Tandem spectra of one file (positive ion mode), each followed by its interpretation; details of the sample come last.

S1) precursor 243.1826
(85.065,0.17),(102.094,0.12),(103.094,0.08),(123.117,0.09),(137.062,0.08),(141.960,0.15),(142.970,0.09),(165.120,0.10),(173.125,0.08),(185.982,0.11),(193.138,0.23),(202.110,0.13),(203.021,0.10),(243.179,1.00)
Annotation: No formula scored well. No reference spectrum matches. Retention time: 89 s.

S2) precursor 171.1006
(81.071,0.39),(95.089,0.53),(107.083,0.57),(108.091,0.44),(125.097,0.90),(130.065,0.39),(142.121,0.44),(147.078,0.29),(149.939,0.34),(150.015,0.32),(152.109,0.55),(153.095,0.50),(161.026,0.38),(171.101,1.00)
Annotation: Ion formula probably C9H15O3+. This ion alone may not settle the call. Retention time: 126 s.

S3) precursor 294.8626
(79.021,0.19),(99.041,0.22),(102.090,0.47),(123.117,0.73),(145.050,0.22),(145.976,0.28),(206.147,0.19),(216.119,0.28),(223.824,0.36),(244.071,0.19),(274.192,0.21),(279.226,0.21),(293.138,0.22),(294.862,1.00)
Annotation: No formula scored well. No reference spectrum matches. Retention time: 139 s.

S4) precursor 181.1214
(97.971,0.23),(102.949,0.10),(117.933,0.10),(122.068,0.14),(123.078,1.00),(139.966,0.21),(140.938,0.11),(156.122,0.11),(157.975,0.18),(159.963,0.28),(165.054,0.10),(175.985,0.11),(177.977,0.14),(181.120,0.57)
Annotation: Ion formula probably C11H17O2+. A better scan would help confirm this. Some main peaks are unassigned, so the spectrum may be mixed. Retention time: 207 s.

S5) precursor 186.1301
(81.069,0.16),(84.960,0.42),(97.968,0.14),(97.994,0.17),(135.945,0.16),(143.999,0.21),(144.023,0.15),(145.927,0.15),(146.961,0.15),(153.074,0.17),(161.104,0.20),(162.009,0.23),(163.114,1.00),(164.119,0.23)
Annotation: Small ions: 81.069 C6H9+. No formula scored well. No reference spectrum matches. Retention time: 208 s.

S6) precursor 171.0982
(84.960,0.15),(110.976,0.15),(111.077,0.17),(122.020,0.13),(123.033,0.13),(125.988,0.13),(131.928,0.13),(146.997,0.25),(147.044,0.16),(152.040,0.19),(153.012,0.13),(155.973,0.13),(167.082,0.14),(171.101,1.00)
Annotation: Losses from the precursor: C2H4O2 to 111.077. No formula scored well. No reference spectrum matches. Retention time: 325 s.

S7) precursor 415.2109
(119.084,1.00) = C9H11+,(135.079,0.51) = C9H11O+,(147.063,0.12),(219.170,0.13),(221.934,0.13),(249.069,0.13),(285.130,0.11),(323.185,0.15) = C18H27O5+ (loss of C6H4O),(329.197,0.15),(333.951,0.10),(362.091,0.14),(397.103,0.11),(413.073,0.17),(413.278,0.18)
Annotation: Tentatively Dimethyldibenzylidene sorbitol, Cc1ccc(C2OC3COC(c4ccc(C)c(C)c4)OC3C(C(O)CO)O2)cc1C or a related isomer (C24H30O6, [M+H]+). Retention time: 352 s.
Chance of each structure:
- Dimethyldibenzylidene sorbitol, Cc1ccc(C2OC3COC(c4ccc(C)c(C)c4)OC3C(C(O)CO)O2)cc1C as [M+H]+ (0.22)
- CCc1ccc(C2OC3COC(c4ccc(CC)cc4)OC3C(C(O)CO)O2)cc1 as [M+H]+ (0.14)
- Schizandrin, COc1cc2c(c(OC)c1OC)-c1c(cc(OC)c(OC)c1OC)CC(C)(O)C(C)C2 as [M+H-H2O]+ (0.11)
- Cc1ccc(C2OC3COC(c4ccc(C)cc4C)OC3C(C(O)CO)O2)c(C)c1 as [M+H]+ (0.05)
- Cc1cccc(C2OC3COC(c4cccc(C)c4C)OC3C(C(O)CO)O2)c1C as [M+H]+ (0.04)
- other (0.44)

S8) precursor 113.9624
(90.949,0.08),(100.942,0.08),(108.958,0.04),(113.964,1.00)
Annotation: Reads as inorganic or metal-containing ion. A better scan would help confirm this. Retention time: 358 s.

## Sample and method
Mass spectrometer: maXis 4G
Run type: blank
Study: Nobel twin study blood plasma
Accession: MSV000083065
